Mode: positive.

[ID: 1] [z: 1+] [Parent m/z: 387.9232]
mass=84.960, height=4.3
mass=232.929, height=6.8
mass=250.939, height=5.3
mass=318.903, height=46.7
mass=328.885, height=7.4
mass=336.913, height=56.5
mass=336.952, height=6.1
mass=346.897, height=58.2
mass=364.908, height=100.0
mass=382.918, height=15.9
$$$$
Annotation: Likely inorganic or metal-containing ion. (p = 0.80). It comes off at 176 s.

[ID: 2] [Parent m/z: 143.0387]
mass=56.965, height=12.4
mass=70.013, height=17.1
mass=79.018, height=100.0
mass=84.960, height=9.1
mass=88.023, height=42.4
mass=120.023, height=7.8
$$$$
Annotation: Ranked ion formulas (unconfirmed): C4H7N4S+ (48% of fragment height). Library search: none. It comes off at 135 s.

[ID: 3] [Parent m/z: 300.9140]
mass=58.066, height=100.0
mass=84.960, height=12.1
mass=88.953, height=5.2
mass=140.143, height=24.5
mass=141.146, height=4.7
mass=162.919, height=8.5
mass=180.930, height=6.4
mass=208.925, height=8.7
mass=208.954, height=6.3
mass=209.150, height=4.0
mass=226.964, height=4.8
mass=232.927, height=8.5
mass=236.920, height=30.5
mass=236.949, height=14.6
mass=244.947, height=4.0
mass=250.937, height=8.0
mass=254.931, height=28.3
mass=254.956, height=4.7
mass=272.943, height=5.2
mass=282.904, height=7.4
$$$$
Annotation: Likely inorganic or metal-containing ion. (p = 0.80). It comes off at 132 s.

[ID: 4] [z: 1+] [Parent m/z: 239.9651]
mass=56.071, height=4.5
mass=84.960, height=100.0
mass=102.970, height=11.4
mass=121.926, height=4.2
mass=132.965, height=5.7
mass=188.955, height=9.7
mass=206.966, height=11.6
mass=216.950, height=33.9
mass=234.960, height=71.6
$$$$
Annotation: Likely inorganic or metal-containing ion. (p = 0.80). It comes off at 153 s.

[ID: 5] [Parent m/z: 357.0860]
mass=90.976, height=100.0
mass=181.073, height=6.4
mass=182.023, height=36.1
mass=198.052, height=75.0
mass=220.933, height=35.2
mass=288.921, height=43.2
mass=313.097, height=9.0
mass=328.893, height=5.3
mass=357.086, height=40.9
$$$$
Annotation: Composition C16H18N2NaO4S+; not identified further. Some main peaks are unassigned, so the spectrum may be mixed. It comes off at 140 s.

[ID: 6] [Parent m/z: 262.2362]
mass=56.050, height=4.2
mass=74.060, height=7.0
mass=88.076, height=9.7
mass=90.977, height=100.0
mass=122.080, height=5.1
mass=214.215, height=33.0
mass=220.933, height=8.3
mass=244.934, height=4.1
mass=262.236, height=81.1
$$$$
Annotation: Composition C14H32NO3+; not identified further. It comes off at 168 s.

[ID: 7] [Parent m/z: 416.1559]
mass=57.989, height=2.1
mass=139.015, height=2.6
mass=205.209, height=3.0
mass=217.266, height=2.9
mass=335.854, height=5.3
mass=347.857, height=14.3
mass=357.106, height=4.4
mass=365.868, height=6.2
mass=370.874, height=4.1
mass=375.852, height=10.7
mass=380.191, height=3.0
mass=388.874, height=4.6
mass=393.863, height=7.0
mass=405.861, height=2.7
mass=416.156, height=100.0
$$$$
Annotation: Composition C22H23N3NaO4+; not identified further. This ion alone may not settle the call. It comes off at 145 s.

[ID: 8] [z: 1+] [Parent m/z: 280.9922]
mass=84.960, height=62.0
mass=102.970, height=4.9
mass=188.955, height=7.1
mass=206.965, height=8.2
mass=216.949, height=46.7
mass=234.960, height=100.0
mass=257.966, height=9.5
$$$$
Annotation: Likely inorganic or metal-containing ion. (p = 0.80). It comes off at 184 s.

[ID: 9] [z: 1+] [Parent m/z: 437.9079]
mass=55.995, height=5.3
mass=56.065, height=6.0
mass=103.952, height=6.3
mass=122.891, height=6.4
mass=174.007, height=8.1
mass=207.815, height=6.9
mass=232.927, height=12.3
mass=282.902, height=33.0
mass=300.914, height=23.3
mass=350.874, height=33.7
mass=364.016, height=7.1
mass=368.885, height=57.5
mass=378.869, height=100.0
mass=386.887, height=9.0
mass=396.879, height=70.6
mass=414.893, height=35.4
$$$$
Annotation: Likely inorganic or metal-containing ion. (p = 0.80). It comes off at 158 s.

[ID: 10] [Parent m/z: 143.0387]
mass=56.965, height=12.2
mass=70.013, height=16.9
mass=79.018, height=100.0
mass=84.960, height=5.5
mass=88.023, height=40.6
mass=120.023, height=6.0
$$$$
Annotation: Ranked ion formulas (unconfirmed): C4H7N4S+ (53% of fragment height). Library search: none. It comes off at 158 s.

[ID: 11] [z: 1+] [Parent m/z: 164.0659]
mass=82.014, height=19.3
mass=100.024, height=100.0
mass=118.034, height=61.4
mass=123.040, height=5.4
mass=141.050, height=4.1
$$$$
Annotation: Likely magnesium adduct ion: MgC6H10N3O+. (p = 0.56). It comes off at 160 s.

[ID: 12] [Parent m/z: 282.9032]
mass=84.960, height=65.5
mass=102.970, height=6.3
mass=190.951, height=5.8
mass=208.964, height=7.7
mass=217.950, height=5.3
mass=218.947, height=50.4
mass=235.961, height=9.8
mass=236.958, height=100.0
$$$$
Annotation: Likely inorganic or metal-containing ion. (p = 0.80). It comes off at 181 s.

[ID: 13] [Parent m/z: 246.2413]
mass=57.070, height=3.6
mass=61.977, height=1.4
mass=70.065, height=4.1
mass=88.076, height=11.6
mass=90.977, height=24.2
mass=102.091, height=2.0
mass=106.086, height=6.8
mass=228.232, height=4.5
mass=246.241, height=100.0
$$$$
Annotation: Ion C14H32NO2+, likely [M+H]+ of C14H31NO2; structure open. (p = 0.88). It comes off at 171 s.
Peaks: 57.070 C4H9+ (loss of C10H23NO2); 70.065 C4H8N+ (loss of C10H24O2); 88.076 C4H10NO+ (loss of C10H22O); 102.091 C5H12NO+ (loss of C9H20O); 106.086 C4H12NO2+ (loss of C10H20); 228.232 C14H30NO+ (loss of H2O); 246.241 C14H32NO2+ (precursor)
Chance of each structure: 2-[decyl(2-hydroxyethyl)amino]ethanol, CCCCCCCCCCN(CCO)CCO as [M+H]+, p=38%; Myristic acid, CCCCCCCCCCCCCC(=O)O as [M+NH4]+, p=26%; none of these, p=36%

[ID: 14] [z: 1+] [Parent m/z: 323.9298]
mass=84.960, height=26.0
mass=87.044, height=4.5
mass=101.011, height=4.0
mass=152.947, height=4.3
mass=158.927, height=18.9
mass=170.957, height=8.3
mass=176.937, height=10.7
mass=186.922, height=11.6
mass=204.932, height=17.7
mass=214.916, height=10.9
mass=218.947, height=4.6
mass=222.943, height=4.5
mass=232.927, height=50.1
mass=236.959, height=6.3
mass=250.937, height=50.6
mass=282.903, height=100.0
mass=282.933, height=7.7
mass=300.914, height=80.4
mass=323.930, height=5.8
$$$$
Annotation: Likely inorganic or metal-containing ion. (p = 0.80). It comes off at 163 s.

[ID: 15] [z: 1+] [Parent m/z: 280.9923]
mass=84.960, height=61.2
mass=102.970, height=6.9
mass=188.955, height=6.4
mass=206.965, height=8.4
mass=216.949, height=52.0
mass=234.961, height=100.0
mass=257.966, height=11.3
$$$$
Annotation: Likely inorganic or metal-containing ion. (p = 0.80). It comes off at 151 s.

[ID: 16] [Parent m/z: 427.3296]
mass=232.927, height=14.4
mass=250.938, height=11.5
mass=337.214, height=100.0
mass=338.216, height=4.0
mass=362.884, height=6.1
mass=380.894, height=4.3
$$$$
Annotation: Ion C27H43N2O2+, likely [M+H]+ of C27H42N2O2; structure open. Some main peaks are unassigned, so the spectrum may be mixed. It comes off at 136 s.

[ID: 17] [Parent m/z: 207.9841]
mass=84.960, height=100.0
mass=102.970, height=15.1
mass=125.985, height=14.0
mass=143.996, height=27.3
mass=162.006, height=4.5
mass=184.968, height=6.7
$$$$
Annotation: Likely inorganic or metal-containing ion. (p = 0.80). It comes off at 155 s.

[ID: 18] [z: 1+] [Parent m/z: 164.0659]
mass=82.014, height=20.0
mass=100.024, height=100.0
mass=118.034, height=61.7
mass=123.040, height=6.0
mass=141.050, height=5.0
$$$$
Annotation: Likely magnesium adduct ion: MgC6H10N3O+. (p = 0.56). It comes off at 191 s.

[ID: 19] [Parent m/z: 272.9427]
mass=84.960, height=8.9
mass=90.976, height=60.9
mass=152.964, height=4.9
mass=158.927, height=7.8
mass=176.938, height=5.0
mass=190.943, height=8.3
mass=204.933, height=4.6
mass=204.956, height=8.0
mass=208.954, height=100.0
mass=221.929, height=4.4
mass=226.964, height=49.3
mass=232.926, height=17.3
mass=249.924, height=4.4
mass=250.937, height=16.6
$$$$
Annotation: Likely inorganic or metal-containing ion. (p = 0.80). It comes off at 171 s.

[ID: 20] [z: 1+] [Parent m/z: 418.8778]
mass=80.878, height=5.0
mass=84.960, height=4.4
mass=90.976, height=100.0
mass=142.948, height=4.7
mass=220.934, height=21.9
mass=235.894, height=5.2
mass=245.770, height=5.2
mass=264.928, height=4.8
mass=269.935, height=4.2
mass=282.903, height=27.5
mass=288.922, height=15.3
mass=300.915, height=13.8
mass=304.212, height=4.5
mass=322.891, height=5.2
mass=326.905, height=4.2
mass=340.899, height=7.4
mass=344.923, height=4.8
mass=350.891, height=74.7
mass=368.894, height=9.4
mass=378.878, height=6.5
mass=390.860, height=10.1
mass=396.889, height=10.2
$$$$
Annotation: Likely inorganic or metal-containing ion. (p = 0.80). It comes off at 139 s.

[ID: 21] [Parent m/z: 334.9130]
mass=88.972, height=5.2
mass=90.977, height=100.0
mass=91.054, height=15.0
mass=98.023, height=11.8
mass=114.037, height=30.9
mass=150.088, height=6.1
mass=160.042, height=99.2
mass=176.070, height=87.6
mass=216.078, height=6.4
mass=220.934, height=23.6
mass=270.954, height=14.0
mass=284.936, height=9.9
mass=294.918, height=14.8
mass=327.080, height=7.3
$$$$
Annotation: Likely inorganic or metal-containing ion. A better scan would help confirm this. (p = 0.78). It comes off at 144 s.

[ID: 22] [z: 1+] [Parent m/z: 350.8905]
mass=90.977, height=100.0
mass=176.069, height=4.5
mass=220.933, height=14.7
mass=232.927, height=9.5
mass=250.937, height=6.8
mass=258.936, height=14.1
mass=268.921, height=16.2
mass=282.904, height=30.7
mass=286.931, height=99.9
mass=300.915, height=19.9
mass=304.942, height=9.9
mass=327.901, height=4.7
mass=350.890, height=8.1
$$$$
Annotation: Likely inorganic or metal-containing ion. (p = 0.80). It comes off at 140 s.

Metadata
Organism or sample type: Homo sapiens
Treatment: erlotinib
Method: positive mode LC-MS, Q Exactive
Material: cancer cell extract
Project: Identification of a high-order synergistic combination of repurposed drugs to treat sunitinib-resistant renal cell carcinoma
Keywords: cancer cells
MassIVE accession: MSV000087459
